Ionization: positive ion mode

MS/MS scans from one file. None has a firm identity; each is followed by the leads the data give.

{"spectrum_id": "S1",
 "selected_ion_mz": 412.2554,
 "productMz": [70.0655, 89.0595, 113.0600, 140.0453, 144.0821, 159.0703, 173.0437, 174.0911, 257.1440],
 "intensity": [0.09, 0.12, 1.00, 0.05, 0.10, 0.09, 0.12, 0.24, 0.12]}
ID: Ranked ion formulas (unconfirmed): C18H38NO9+ (68% of fragment height). Low-mass fragments fit 113.0600 C6H9O2+, 89.0595 C4H9O2+, 70.0655 C4H8N+.

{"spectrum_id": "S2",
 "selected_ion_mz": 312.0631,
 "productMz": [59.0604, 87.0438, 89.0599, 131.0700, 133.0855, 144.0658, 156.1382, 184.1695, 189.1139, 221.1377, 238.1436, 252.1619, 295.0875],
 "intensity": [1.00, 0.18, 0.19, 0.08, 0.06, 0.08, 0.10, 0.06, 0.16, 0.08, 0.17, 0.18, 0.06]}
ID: Low-mass fragments fit 144.0658 C6H10NO3+, 131.0700 C6H11O3+, 89.0599 C4H9O2+, 87.0438 C4H7O2+, 59.0604 C2H7N2+.

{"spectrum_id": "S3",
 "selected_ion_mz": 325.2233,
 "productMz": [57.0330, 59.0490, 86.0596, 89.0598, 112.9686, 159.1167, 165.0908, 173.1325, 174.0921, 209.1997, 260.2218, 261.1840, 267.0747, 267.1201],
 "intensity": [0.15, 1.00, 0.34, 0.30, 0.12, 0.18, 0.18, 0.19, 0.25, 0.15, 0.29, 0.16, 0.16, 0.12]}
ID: Ranked ion formulas (unconfirmed): C16H29N4O3+ (64% of fragment height). Low-mass fragments fit 173.1325 C13H17+, 159.1167 C12H15+, 89.0598 C4H9O2+, 86.0596 C4H8NO+, 59.0490 C3H7O+, 57.0330 C3H5O+.

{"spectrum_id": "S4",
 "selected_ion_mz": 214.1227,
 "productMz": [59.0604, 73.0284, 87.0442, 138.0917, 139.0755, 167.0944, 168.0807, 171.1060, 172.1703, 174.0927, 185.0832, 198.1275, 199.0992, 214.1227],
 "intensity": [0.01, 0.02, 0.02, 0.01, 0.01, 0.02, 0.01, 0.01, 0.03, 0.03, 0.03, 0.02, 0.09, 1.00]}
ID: Likely formula C14H15NO ([M+H]+, ion C14H16NO+).

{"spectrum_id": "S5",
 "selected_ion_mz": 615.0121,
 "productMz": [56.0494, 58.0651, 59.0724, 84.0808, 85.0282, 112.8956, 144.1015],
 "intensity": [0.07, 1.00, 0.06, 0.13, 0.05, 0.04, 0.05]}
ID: Low-mass fragments fit 84.0808 C5H10N+, 58.0651 C3H8N+, 56.0494 C3H6N+.

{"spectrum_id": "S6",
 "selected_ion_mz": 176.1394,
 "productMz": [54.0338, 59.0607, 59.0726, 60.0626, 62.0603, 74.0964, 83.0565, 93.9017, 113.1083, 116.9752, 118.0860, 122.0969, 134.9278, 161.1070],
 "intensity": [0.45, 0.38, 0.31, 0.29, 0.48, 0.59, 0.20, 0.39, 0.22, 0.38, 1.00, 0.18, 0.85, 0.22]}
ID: Low-mass fragments fit 118.0860 C5H12NO2+, 74.0964 C4H12N+, 62.0603 C2H8NO+, 59.0607 C2H7N2+, 54.0338 C3H4N+.

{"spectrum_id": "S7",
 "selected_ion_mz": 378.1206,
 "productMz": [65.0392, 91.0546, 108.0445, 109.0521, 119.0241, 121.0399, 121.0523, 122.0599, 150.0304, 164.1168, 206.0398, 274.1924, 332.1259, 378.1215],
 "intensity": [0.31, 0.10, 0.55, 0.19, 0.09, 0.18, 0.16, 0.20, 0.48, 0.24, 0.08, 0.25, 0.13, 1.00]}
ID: [M+H]+ of C19H15N5O4; best candidate, uncertain: COc1cc(N=Nc2ccc([N+](=O)[O-])cc2)ccc1N=Nc1ccc(O)cc1. Estimated probability 0.67.
Annotated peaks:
378.1215: precursor
150.0304: C6H4N3O2+
122.0599: C7H8NO+
121.0523: C7H7NO+•
121.0399: C6H5N2O+
109.0521: C6H7NO+•
108.0445: C6H6NO+
91.0546: C7H7+
65.0392: C5H5+
Possible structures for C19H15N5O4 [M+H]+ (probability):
67% COc1cc(N=Nc2ccc([N+](=O)[O-])cc2)ccc1N=Nc1ccc(O)cc1
33% none of these

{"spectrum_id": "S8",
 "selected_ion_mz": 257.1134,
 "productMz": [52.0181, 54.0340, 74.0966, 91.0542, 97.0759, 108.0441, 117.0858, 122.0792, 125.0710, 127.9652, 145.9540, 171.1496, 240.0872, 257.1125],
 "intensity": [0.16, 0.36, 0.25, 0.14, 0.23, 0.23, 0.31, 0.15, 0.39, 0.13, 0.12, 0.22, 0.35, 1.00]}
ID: Likely formula C11H16N2O5 ([M+H]+, ion C11H17N2O5+). Estimated probability 0.77.
Annotated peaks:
257.1125: precursor
240.0872: C11H14NO5+ (NH3 lost)
125.0710: C6H9N2O+ (C5H8O4 lost)
108.0441: C6H6NO+ (C5H11NO4 lost)
97.0759: C5H9N2+ (C6H8O5 lost)
91.0542: C7H7+ (C4H10N2O5 lost)
74.0966: C4H12N+ (C7H5NO5 lost)
54.0340: C3H4N+
52.0181: C3H2N+
Possible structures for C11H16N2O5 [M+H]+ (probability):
33% 1-(beta-Ribofuranosyl)-1,4-dihydronicotinamide, NC(=O)C1=CN(C2OC(CO)C(O)C2O)C=CC1
10% NC(=O)C1=CN(C2OC(CO)C(O)C2O)CC=C1
7% NC(=O)C1(C2OC(CO)C(O)C2O)C=CC=NC1
50% none of these

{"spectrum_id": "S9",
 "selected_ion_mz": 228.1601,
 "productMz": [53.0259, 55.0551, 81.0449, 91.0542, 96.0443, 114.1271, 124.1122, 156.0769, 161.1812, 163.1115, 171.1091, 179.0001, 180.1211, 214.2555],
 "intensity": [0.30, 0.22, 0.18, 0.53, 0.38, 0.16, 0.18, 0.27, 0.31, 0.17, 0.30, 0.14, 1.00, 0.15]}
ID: Low-mass fragments fit 156.0769 C6H10N3O2+, 124.1122 C8H14N+, 114.1271 C7H16N+, 96.0443 C5H6NO+.

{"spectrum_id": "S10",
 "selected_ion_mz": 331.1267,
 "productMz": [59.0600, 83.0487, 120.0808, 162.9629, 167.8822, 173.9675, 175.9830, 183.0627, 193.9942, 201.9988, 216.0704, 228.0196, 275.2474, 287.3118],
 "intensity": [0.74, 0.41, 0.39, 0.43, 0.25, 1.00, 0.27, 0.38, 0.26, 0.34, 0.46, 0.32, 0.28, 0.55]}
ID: Low-mass fragments fit 120.0808 C8H10N+, 59.0600 C2H7N2+.

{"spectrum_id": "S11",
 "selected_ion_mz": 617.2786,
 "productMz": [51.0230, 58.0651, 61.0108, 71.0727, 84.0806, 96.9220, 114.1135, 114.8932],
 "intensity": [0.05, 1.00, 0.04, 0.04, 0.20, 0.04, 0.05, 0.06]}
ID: Low-mass fragments fit 84.0806 C5H10N+, 58.0651 C3H8N+, 51.0230 C4H3+.

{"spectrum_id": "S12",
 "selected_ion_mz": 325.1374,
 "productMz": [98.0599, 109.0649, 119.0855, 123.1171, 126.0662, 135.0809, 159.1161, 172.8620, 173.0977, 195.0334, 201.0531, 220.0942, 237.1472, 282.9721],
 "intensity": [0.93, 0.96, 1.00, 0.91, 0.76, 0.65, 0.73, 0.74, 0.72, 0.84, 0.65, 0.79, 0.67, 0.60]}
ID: Low-mass fragments fit 159.1161 C12H15+, 135.0809 C9H11O+, 126.0662 C5H8N3O+, 123.1171 C9H15+, 119.0855 C9H11+, 109.0649 C7H9O+, 98.0599 C5H8NO+.

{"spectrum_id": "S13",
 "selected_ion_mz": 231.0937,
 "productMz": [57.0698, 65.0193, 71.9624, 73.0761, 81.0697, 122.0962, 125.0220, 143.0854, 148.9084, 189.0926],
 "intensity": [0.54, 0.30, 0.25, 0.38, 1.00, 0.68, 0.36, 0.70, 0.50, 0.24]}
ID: Low-mass fragments fit 143.0854 C11H11+, 73.0761 C3H9N2+.

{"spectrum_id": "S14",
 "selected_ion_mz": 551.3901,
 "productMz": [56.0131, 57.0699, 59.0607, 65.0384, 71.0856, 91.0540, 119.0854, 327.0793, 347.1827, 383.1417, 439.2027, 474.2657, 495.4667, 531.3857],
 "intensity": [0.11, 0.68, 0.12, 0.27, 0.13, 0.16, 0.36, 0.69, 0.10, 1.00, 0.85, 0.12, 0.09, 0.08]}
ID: Low-mass fragments fit 119.0854 C9H11+, 91.0540 C7H7+, 71.0856 C5H11+, 65.0384 C5H5+, 59.0607 C2H7N2+, 57.0699 C4H9+, 56.0131 C2H2NO+.

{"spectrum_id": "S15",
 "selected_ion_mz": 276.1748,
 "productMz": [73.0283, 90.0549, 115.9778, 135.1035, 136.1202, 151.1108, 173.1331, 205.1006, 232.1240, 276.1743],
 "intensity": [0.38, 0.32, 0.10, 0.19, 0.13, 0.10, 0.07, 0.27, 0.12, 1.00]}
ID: Low-mass fragments fit 173.1331 C13H17+, 90.0549 C3H8NO2+, 73.0283 C3H5O2+.

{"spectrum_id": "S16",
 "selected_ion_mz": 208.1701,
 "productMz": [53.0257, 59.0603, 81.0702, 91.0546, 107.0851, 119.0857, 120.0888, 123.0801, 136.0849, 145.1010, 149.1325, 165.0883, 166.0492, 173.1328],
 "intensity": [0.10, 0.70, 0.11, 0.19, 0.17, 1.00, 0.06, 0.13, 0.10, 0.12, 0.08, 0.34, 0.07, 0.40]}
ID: Ion formula probably C13H22NO+. Class: Benzene and substituted derivatives. Estimated probability 0.83.
Annotated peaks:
173.1328: C13H17+ (H2O + NH3 lost)
149.1325: C11H17+ (C2H5NO lost)
145.1010: C11H13+ (C2H9NO lost)
123.0801: C8H11O+ (C5H11N lost)
119.0857: C9H11+ (C4H11NO lost)
107.0851: C8H11+ (C5H11NO lost)
91.0546: C7H7+ (C6H15NO lost)
81.0702: C6H9+ (C7H13NO lost)

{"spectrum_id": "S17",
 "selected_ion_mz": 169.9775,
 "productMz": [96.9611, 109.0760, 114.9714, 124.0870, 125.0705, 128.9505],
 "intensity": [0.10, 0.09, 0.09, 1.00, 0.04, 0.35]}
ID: Unassigned.

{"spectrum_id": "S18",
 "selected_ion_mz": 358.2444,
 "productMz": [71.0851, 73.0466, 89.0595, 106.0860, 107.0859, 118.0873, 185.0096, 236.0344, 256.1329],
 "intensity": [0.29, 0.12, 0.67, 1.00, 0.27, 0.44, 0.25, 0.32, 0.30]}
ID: Low-mass fragments fit 107.0859 C8H11+, 106.0860 C4H12NO2+, 89.0595 C4H9O2+, 71.0851 C5H11+.

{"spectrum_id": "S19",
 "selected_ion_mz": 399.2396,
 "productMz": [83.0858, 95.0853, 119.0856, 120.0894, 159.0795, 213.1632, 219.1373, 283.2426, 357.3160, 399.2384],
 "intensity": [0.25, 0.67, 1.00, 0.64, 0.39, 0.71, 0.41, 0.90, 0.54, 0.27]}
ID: Ranked ion formulas (unconfirmed): C22H31N4O3+ (89% of fragment height). Top candidate: [M+H]+ of C22H30N4O3. Under C22H31N4O3+: fragment formulas: 219.1373 C14H19O2+, 213.1632 C16H21+, 159.0795 C11H11O+, 119.0856 C9H11+, 95.0853 C7H11+, 83.0858 C6H11+.

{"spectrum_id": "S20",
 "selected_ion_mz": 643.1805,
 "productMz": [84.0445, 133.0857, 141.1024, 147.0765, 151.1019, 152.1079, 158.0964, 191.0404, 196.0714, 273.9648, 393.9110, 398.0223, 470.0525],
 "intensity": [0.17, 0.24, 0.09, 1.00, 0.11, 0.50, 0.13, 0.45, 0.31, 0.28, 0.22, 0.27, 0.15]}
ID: Low-mass fragments fit 158.0964 C11H12N+, 147.0765 C5H11N2O3+, 141.1024 C7H13N2O+, 133.0857 C6H13O3+, 84.0445 C4H6NO+.

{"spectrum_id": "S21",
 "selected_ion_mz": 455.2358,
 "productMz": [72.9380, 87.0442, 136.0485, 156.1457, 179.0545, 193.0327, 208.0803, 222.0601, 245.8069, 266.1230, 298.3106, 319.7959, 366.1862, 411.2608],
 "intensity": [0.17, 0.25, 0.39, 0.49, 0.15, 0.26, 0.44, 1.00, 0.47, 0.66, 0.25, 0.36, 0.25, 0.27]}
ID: Low-mass fragments fit 87.0442 C4H7O2+.

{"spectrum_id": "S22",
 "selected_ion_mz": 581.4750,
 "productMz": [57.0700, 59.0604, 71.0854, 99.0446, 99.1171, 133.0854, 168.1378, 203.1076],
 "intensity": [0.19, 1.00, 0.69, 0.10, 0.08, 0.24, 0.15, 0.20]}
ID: Ranked ion formulas (unconfirmed): C30H65N2O8+ (89% of fragment height). Low-mass fragments fit 99.1171 C7H15+, 99.0446 C5H7O2+, 71.0854 C5H11+, 59.0604 C2H7N2+, 57.0700 C4H9+.

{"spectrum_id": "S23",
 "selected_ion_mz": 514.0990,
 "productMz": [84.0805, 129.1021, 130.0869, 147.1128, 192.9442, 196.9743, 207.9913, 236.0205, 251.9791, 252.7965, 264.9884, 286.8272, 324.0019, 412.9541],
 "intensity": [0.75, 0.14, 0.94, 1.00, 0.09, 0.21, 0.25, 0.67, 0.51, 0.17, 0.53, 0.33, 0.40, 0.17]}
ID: Ranked ion formulas (unconfirmed): C16H26N3O12P2+ (85% of fragment height). Under C16H26N3O12P2+: fragments: 324.0019 C9H12NO8P2+, 192.9442 C4H3O5P2+, 147.1128 C6H15N2O2+, 130.0869 C6H12NO2+, 129.1021 C6H13N2O+, 84.0805 C5H10N+.

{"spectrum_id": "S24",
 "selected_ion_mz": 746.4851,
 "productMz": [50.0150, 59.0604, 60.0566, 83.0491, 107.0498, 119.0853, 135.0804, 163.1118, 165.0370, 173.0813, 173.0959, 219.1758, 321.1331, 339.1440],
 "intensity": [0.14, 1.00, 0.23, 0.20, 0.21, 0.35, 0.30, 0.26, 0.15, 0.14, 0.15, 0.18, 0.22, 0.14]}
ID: Ion formula probably C42H68NO10+. The call may need more than this one scan. Estimated probability 0.61.
Annotated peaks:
339.1440: C17H23O7+
321.1331: C17H21O6+
173.0959: C12H13O+
173.0813: C8H13O4+
163.1118: C11H15O+
135.0804: C9H11O+
119.0853: C9H11+
107.0498: C7H7O+
83.0491: C5H7O+
50.0150: C4H2+•

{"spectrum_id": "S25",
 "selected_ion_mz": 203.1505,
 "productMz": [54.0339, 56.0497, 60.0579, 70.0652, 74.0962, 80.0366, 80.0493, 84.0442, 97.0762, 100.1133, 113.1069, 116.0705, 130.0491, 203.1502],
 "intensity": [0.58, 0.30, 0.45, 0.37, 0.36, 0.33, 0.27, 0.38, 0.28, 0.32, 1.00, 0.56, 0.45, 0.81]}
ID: Ion formula probably C8H19N4O2+. Estimated probability 0.68.
Annotated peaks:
203.1502: precursor
116.0705: C5H10NO2+ (C3H9N3 lost)
113.1069: C6H13N2+ (C2H6N2O2 lost)
97.0762: C5H9N2+ (C3H10N2O2 lost)
84.0442: C4H6NO+ (C4H13N3O lost)
80.0493: C5H6N+ (C3H13N3O2 lost)
80.0366: C4H4N2+•
74.0962: C4H12N+ (C4H7N3O2 lost)
70.0652: C4H8N+ (C4H11N3O2 lost)
56.0497: C3H6N+ (C5H13N3O2 lost)
54.0339: C3H4N+ (C5H15N3O2 lost)

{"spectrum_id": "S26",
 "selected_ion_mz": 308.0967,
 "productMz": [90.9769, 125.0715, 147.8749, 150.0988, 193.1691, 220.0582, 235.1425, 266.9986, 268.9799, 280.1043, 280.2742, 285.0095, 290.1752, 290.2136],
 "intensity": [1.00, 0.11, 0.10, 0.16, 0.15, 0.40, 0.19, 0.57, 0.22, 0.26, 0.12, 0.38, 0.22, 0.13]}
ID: Low-mass fragments fit 125.0715 C6H9N2O+.

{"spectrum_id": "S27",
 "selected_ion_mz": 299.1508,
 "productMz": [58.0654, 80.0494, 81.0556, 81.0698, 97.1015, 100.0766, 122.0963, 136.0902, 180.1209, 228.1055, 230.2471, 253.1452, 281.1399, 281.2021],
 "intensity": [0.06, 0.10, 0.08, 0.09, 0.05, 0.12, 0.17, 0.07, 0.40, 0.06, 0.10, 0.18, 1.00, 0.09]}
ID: Likely formula C16H18N4O2 ([M+H]+, ion C16H19N4O2+). Estimated probability 0.79.
Annotated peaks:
281.1399: C16H17N4O+ (H2O lost)
253.1452: C15H17N4+ (CH2O2 lost)
122.0963: C8H12N+ (C8H7N3O2 lost)
100.0766: C5H10NO+ (C11H9N3O lost)
97.1015: C7H13+
81.0698: C6H9+
80.0494: C5H6N+
58.0654: C3H8N+

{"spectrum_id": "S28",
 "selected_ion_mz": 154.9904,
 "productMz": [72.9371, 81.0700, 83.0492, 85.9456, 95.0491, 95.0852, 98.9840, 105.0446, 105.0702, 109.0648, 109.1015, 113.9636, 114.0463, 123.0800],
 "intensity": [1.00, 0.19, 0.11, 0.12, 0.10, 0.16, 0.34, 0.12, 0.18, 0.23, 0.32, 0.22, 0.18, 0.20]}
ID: No annotation.

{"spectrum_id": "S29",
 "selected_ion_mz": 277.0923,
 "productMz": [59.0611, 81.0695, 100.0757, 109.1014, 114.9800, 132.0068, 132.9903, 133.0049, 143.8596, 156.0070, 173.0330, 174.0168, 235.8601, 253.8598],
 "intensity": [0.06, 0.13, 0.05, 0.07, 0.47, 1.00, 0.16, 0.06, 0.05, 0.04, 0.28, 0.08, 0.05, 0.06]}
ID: Low-mass fragments fit 81.0695 C6H9+, 59.0611 C2H7N2+.
